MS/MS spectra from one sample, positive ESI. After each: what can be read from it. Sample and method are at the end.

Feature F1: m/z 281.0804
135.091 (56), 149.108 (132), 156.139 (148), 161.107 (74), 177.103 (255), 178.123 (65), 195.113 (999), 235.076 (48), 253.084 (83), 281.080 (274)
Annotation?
Small ions: 161.107 C10H13N2+, 149.108 C9H13N2+. No formula scored well. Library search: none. Eluted at 11.2 min.

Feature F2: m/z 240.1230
60.045 (20, C2H6NO+), 81.034 (50, C5H5O+), 108.045 (26, C6H6NO+), 109.029 (45, C6H5O2+), 123.044 (32, C7H7O2+), 126.056 (147, C6H8NO2+), 140.034 (24, C6H6NO3+), 194.118 (135, C11H16NO2+ loss of CH2O2), 222.115 (65), 240.124 (999, precursor)
What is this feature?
Ion C12H18NO4+, likely [M+H]+ of C12H17NO4; structure open. (p = 0.89). Eluted at 11.2 min.

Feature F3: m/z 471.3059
86.097 (44, C5H12N+), 102.092 (999, C5H12NO+), 123.117 (158, C9H15+), 137.060 (101, C8H9O2+), 222.022 (47), 288.148 (40), 297.161 (114), 310.121 (65), 319.146 (43), 471.311 (156, precursor)
Identity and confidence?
Ion C24H43N2O7+, likely [M+H]+ of C24H42N2O7; structure open. (p = 0.75). Eluted at 11.2 min.

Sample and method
Source given for the study: cereal vinegar sediment (food)
Instrument: Q Exactive HF-X
Preparation in this study: 100 mg sediment extracted with 80% methanol containing 2-chlorophenylalanine, bead grinding, ultrasonication, centrifugation, 0.22 um filtration. Vanquish UHPLC, HSS T3 column, Q Exactive HF-X, positive mode, DDA HCD.
Extract: 80% methanol
Method: positive mode, HSS T3, Q Exactive HF-X
Material: cereal vinegar sediment
Project: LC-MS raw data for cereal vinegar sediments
